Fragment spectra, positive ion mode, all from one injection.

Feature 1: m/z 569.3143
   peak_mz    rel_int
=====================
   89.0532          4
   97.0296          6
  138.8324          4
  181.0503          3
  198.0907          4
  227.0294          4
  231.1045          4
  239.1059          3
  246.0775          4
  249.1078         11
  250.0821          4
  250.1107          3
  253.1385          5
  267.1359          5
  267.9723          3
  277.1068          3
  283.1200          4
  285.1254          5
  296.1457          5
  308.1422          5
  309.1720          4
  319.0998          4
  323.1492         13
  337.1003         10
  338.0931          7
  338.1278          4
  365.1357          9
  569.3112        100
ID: Ion formula C24H50NaO13+; adduct and structure open. This ion alone may not settle the call. tR 2.9 min.

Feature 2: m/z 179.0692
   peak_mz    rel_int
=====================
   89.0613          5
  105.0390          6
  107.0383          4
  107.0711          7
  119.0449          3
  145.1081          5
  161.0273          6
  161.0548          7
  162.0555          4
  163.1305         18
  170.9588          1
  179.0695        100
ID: Ion formula C10H11O3+; adduct and structure open. This scan alone may not settle the call. tR 3.0 min.

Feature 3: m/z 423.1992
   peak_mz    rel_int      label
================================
  161.0629          4
  163.0751         13 C10H11O2+
  167.0183          2
  167.0696        100 C9H11O3+
  168.0723          8
  173.0963          3
  175.0703          2
  179.0759          4
  180.9908          3
  181.0814          4
  187.0724          2
  193.0873         13 C11H13O3+
  194.0804          2
  201.0861          5
  219.0992          3
  231.0793          2
  233.1006          2
  237.1146          6 C13H17O4+
  251.1242          4
  261.1074          3
  291.0833          3
  323.1212          4
  355.1453         10
  356.1102          3
  387.1749         15
  388.1892          5
  405.1913         23 C22H29O7+ loss of H2O
  406.1885          5
ID: Best ion formula, uncertain: C22H31O8+. This ion alone may not settle the call. tR 3.0 min.

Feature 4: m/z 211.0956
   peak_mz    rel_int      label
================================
  104.9943          5
  105.0355         53
  109.0950          8
  109.1048          7
  125.0669          6
  133.0995          7 C10H13+ loss of CH2O4
  135.1168          6
  147.1219          5
  149.0593        100 C9H9O2+ (piece *CCOC(=O)c1ccccc1)
  149.8417          1
  150.0610          7
  164.1163          7
  167.1402          8
  175.1128          6
  175.1325          4
  177.2128          2
  179.0046          7
  183.1374          5
  193.1040          6
  193.1323          5
  193.1530          4
  194.0932          5
  211.0953         18 C11H15O4+ precursor
ID: [M+H]+ of C11H14O4, probably 2-(2-Hydroxyethoxy)ethyl benzoate, O=C(OCCOCCO)c1ccccc1. This scan alone may not settle the call. tR 2.9 min.
Candidates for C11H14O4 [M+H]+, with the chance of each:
  0.71 2-(2-Hydroxyethoxy)ethyl benzoate, O=C(OCCOCCO)c1ccccc1
  0.29 not listed

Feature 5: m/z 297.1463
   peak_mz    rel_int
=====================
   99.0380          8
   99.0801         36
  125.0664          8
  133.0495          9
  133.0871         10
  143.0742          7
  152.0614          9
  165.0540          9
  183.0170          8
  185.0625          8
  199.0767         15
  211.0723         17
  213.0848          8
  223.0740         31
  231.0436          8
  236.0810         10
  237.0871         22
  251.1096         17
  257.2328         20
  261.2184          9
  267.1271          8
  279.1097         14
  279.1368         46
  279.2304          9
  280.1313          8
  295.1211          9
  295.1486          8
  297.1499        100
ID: Best ion formula, uncertain: C19H21O3+. This scan alone may not settle the call. tR 2.9 min.

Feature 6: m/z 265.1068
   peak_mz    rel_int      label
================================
  109.0682          6
  121.1090          4
  141.1009          4
  145.0541          5
  171.1042          5
  173.0266          4
  173.0614         53 C11H9O2+ loss of C3H8O3
  174.0660          6
  190.0582         26
  191.0437          6
  202.0738          8
  203.0623          7
  205.0206          5
  205.0433          7
  205.0847        100 C12H13O3+ loss of C2H4O2
  206.0903         15
  209.1204          6
  216.0943          5
  217.0885         29 C13H13O3+ loss of CH4O2
  218.0877         11
  223.0937          7
  235.0967         19 C13H15O4+ loss of CH2O
  236.0973         10
  246.1095          4
  247.0970          8 C14H15O4+ loss of H2O
  249.1136          9
  249.1447          7
  263.1241          6
ID: Best ion formula, uncertain: C14H17O5+. This scan alone may not settle the call. tR 3.1 min.

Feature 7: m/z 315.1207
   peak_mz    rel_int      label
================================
   99.0288          1
  105.0340         14 C7H5O+ benzoyl
  106.0378          2
  107.0478          1
  149.0587        100 C9H9O2+ (piece *CCOC(=O)c1ccccc1)
  150.0626         10
  151.0622          2
  180.0810          2
  181.1429          2
  191.0957          2
  201.0738          2
  219.1342          1
  227.0308          2
  241.1514          1
  245.0679          3
  247.1440          1
  263.0324          2
  263.0746          3
  271.0634          1
  275.2320          2
  278.0764          1
  278.1738          1
  279.1337          1
  281.1383          1
  289.1007          1
  297.1418          2
  301.0774          2
  313.1439          3
ID: [M+H]+ of C18H18O5, probably Diethylene glycol dibenzoate, O=C(OCCOCCOC(=O)c1ccccc1)c1ccccc1. Likely class: Benzene and substituted derivatives. This scan alone may not settle the call. tR 3.1 min.
Candidates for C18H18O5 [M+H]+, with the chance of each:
  0.84 Diethylene glycol dibenzoate, O=C(OCCOCCOC(=O)c1ccccc1)c1ccccc1
  0.16 not listed

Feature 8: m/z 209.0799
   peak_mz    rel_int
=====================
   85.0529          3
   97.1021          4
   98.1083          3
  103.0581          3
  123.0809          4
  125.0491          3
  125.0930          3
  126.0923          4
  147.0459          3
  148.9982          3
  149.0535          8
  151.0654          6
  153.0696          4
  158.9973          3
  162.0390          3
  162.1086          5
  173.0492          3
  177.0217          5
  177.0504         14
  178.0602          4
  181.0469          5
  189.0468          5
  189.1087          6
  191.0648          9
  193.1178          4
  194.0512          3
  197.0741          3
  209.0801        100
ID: Ion formula C11H13O4+; adduct and structure open. This scan alone may not settle the call. tR 3.1 min.

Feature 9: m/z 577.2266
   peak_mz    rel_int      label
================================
  234.0818          2
  243.0536          3
  261.1113          7
  262.1198          2
  265.1395          6 C13H22NaO4+
  267.1596          5
  271.1017          2 C9H19O9+
  277.0940          2 C11H17O8+
  293.1107          2
  307.1045          2 C12H19O9+
  307.1664          2
  311.1403          2
  333.1232          2
  337.1057         40 C18H18NaO5+
  338.1015          3
  341.1927          2
  365.0608          4
  365.1310         22
  365.1964          2
  366.1242          5
  367.1384          2
  371.2561          2
  378.1569          2
  406.1964          2
  445.1969          2
  575.1973          2
  575.2174          3
  577.2206        100
ID: C27H38NaO12+; most likely C27H38O12 as [M+Na]+. No structure assigned. Likely class: Lignan glycosides. This ion alone may not settle the call. tR 3.0 min.

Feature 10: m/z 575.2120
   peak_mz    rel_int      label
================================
  167.0708          2 C9H11O3+
  193.1636          2
  233.0795          3
  234.0806          2
  237.0482          2
  243.0951          2
  247.1214          2
  249.1131          4 C14H17O4+
  251.1158          3
  261.0800          4 C7H17O10+
  261.1074         14 C13H18NaO4+
  271.0872          2
  307.1489          2
  317.1779          2 C19H25O4+
  329.1537          2
  337.0424          2 C11H13O12+
  337.1048         30 C18H18NaO5+
  338.0107          2
  338.1143          6
  351.1477          2 C18H23O7+
  365.0388          3
  365.1394         37
  366.1346          6
  420.1488          2
  560.1886          2
  572.3127          4
  573.2660          3
  575.2120        100 C27H36NaO12+ precursor
ID: Best ion formula, uncertain: C27H36NaO12+. This scan alone may not settle the call. tR 2.9 min.

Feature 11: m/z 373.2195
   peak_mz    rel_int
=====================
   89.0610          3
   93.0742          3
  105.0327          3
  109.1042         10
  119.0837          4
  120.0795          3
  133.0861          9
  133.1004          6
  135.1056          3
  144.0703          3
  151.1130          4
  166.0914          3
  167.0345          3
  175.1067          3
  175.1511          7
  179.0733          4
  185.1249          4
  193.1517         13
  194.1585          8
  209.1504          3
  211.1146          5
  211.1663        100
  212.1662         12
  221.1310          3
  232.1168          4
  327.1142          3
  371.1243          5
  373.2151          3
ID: C19H33O7+; most likely C19H32O7 as [M+H]+. No structure assigned. Some main peaks are unassigned, so the spectrum may be mixed. tR 3.1 min.

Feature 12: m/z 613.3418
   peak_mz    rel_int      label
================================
   89.0625          3
  133.0871          2 C6H13O3+ (piece *CCOCCOCCO)
  179.0715          3 C10H11O3+
  193.0839          4
  199.0284          3
  207.0531          3
  230.1064          2
  235.0673          2
  251.0864          2
  267.1559         36
  268.1641         22
  269.1588          7
  297.1330          3
  365.1427          4 C13H26NaO10+
  366.1342          6
  367.1216          4 C12H24NaO11+
  367.1776          3
  367.2155          8
  368.1454          2
  369.2253          4
  425.0297          3
  450.1644          3
  571.3205          3
  581.0200          2
  610.0959          3
  611.2496          4
  611.3163          4
  613.3419        100 C26H54NaO14+ precursor
ID: [M+Na]+ of C26H54O14, probably HO-PEG13-OH, OCCOCCOCCOCCOCCOCCOCCOCCOCCOCCOCCOCCOCCO. Likely class: Organooxygen compounds. This ion alone may not settle the call. tR 2.9 min.

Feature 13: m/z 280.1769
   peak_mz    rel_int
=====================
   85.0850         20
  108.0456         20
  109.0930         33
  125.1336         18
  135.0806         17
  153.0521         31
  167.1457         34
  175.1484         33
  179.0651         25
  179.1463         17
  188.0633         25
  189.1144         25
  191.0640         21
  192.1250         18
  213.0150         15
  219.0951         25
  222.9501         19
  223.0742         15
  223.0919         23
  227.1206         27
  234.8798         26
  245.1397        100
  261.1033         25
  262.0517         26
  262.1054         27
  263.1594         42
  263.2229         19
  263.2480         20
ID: Best ion formula, uncertain: C12H26NO6+. This scan alone may not settle the call. Some main peaks are unassigned, so the spectrum may be mixed. tR 3.0 min.

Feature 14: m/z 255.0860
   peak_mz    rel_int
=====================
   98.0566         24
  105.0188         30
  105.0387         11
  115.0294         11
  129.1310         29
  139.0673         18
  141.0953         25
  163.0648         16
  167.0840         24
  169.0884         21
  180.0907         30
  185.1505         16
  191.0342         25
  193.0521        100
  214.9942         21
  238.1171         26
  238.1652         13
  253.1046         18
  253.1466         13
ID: Ion formula C12H15O6+; adduct and structure open. This scan alone may not settle the call. Some main peaks are unassigned, so the spectrum may be mixed. tR 2.8 min.

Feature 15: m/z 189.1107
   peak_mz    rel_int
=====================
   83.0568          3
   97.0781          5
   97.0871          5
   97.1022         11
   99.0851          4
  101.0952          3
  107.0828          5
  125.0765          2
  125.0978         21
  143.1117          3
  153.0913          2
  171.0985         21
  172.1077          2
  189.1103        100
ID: Tentatively Azelaic acid, O=C(O)CCCCCCCC(=O)O (C9H16O4, [M+H]+). tR 3.1 min.

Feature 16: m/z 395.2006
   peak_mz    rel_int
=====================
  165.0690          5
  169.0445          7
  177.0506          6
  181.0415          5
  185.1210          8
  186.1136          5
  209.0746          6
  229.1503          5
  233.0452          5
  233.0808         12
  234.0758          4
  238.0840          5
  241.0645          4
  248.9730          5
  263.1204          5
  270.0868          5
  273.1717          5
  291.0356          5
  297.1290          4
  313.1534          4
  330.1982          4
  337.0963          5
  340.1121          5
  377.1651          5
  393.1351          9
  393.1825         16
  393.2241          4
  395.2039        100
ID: Best ion formula, uncertain: C19H32NaO7+. This ion alone may not settle the call. tR 3.1 min.

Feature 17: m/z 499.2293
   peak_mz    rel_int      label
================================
  147.0686          2
  151.0392          2
  167.0588          1
  167.1012          1
  180.0900          1
  181.0488          5
  182.0567          3
  185.1062          3
  186.1190          2
  191.0749          1
  199.0358          1
  223.0329          2
  227.1029          1
  265.1267          1
  267.1533          7
  268.1563          2
  271.0787          1
  286.0831          1
  335.0891          1
  335.1332          1
  336.2238          1
  337.1031        100 C18H18NaO5+
  338.1096         16
  339.1034          3
  340.1127          2
  436.1347          1
ID: Best ion formula, uncertain: C26H36NaO8+. This ion alone may not settle the call. tR 2.9 min.

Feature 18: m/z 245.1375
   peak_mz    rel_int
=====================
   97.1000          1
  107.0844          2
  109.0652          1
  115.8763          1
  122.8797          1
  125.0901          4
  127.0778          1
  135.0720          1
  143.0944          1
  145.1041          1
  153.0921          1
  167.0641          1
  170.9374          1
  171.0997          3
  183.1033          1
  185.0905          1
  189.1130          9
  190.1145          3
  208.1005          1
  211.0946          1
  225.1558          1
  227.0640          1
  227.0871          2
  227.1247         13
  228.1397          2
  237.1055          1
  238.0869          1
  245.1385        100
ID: Best ion formula, uncertain: C12H21O5+. This scan alone may not settle the call. tR 3.0 min.

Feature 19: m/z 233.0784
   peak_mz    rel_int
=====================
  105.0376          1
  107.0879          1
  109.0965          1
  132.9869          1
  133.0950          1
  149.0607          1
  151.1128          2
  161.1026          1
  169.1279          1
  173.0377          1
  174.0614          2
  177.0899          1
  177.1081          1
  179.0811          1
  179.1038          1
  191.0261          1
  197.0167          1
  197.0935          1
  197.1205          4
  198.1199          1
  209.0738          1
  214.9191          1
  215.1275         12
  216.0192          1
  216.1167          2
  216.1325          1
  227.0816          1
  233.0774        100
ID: Best ion formula, uncertain: C11H14NaO4+. This ion alone may not settle the call. tR 3.0 min.

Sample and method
Organism or sample type: Homo sapiens
Acquired on: maXis
Sample: extract: 80% methanol; method: reverse phase C18, positive ESI, maXis II; material: skin swab; clinical group: deceased; treatment: decomposition of donor body outdoors
Title: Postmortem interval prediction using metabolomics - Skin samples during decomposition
